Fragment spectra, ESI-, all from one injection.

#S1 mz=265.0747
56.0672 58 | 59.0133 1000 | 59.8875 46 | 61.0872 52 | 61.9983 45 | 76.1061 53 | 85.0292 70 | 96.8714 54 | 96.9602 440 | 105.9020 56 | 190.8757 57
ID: C10H17O6S-; most likely C10H18O6S as [M-H]-. No structure assigned. This scan alone may not settle the call. Confidence 0.77. Eluted at 0.2 min.
Annotated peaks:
- 59.0133 C2H3O2-
- 85.0292 C4H5O2-
- 96.9602 HO4S-

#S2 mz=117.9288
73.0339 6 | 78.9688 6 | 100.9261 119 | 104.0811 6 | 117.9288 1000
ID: Likely inorganic or metal-containing ion. Confidence 0.65. Eluted at 1.7 min.

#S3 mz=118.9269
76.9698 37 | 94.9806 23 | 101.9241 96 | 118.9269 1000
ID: Likely inorganic or metal-containing ion. Confidence 0.80. The spectrum may be mixed. Eluted at 0.4 min.

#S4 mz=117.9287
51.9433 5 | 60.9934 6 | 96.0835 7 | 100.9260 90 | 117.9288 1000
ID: Likely inorganic or metal-containing ion. Confidence 0.65. Eluted at 1.5 min.

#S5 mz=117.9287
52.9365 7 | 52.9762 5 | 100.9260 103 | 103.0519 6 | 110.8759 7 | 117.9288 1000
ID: Likely inorganic or metal-containing ion. Confidence 0.65. Eluted at 0.8 min.

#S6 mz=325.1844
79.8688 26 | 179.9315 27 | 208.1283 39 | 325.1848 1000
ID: Ion formula probably C18H29O3S-. Eluted at 1.1 min.

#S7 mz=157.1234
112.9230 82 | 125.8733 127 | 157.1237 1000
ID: Ion formula probably C9H17O2-. This scan alone may not settle the call. Eluted at 0.6 min.

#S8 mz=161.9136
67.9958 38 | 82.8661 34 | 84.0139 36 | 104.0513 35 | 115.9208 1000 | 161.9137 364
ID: Likely inorganic or metal-containing ion. Confidence 0.65. Eluted at 1.4 min.

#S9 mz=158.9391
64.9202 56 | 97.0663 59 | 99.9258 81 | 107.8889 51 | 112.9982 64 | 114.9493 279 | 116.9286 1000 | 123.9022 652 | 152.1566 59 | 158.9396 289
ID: Likely inorganic or metal-containing ion. Confidence 0.80. Eluted at 1.7 min.

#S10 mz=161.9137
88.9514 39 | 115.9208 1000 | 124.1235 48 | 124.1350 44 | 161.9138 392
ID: Likely inorganic or metal-containing ion. Confidence 0.65. Eluted at 1.1 min.

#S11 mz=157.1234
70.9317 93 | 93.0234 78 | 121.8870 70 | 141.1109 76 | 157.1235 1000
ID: The ion is C9H17O2-. Eluted at 0.9 min.

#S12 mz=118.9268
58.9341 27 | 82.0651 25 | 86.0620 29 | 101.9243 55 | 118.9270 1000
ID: Likely inorganic or metal-containing ion. This scan alone may not settle the call. Confidence 0.78. The spectrum may be mixed. Eluted at 0.7 min.

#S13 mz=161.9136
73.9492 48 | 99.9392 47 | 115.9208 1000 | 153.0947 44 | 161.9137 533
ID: Likely inorganic or metal-containing ion. Confidence 0.65. Eluted at 0.4 min.

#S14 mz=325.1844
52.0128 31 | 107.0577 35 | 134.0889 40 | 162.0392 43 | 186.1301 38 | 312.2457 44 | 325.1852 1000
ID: Ion formula probably C18H29O3S-. This scan alone may not settle the call. Eluted at 1.4 min.

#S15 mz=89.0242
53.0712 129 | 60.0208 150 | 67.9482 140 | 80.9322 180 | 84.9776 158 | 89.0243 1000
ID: Ion formula probably C3H5O3-. Eluted at 0.9 min.

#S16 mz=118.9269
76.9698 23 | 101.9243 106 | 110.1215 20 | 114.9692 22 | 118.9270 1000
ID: Likely inorganic or metal-containing ion. Confidence 0.65. The spectrum may be mixed. Eluted at 0.5 min.

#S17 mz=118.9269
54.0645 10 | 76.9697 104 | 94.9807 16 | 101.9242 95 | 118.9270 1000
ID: Likely inorganic or metal-containing ion. Confidence 0.80. The spectrum may be mixed. Eluted at 0.2 min.

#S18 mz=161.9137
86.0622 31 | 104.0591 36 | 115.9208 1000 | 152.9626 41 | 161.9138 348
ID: Likely inorganic or metal-containing ion. Confidence 0.65. Eluted at 0.7 min.

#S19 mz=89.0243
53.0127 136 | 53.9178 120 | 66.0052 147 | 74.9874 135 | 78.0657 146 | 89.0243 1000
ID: Ion formula probably C3H5O3-. Eluted at 0.5 min.

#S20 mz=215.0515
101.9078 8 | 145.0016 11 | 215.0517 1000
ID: Likely inorganic or metal-containing ion. This scan alone may not settle the call. Confidence 0.78. Eluted at 0.2 min.

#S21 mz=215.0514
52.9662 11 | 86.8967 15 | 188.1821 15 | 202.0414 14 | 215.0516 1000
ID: Likely inorganic or metal-containing ion. This scan alone may not settle the call. Confidence 0.78. Eluted at 0.5 min.

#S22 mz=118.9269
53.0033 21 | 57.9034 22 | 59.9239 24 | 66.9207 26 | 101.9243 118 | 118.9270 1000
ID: Likely inorganic or metal-containing ion. Confidence 0.65. Eluted at 1.0 min.

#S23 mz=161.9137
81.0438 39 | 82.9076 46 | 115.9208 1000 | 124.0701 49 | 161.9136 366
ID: Likely inorganic or metal-containing ion. Confidence 0.65. Eluted at 1.6 min.

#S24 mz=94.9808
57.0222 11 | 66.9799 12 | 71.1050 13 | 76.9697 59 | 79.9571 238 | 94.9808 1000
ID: Tentatively Methanesulfonic acid, CS(=O)(=O)O (CH4O3S, [M-H]-). Confidence 0.51. Eluted at 0.8 min.
Annotated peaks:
- 76.9697 CHO2S- (loss of H2O)
- 94.9808 CH3O3S- precursor
Candidates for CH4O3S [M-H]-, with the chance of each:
- Methanesulfonic acid, CS(=O)(=O)O, p=51%
- methanesulfinoperoxoic acid, CS(=O)OO, p=6%
- C=S(=O)(O)O, p=4%
- something else, p=39%

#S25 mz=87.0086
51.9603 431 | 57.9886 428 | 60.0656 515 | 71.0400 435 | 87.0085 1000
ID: Ion formula probably C3H3O3-. Some main peaks are unassigned, so the spectrum may be mixed. Eluted at 0.6 min.

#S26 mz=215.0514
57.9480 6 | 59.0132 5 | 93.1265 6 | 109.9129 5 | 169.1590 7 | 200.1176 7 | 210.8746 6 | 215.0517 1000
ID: Likely inorganic or metal-containing ion. This scan alone may not settle the call. Confidence 0.78. Eluted at 0.3 min.

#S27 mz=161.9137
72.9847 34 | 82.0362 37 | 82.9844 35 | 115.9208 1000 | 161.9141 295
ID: Likely inorganic or metal-containing ion. Confidence 0.65. Eluted at 1.5 min.

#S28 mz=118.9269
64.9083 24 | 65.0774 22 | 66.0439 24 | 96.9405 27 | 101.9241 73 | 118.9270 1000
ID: Likely inorganic or metal-containing ion. Confidence 0.65. Eluted at 1.6 min.

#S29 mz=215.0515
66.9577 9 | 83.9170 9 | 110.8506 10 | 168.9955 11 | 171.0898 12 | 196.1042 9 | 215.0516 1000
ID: Likely inorganic or metal-containing ion. This scan alone may not settle the call. Confidence 0.78. Eluted at 0.4 min.

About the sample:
Organism or sample type: Mus musculus
Mass spectrometer: Thermo Exactive Plus Orbitrap
Study design: Mouse bone marrow-derived macrophages were stimulated with LPS, cystine starvation, or both to study a lytic cell death driven by innate immune signaling and metabolic disruption. Polar metabolites were profiled by untargeted HILIC LC-MS in positive and negative modes.
Treatment: LPS
Method: HILIC, negative mode
Time: 9 h
Genotype: wild type
Material: bone marrow-derived macrophages
Project: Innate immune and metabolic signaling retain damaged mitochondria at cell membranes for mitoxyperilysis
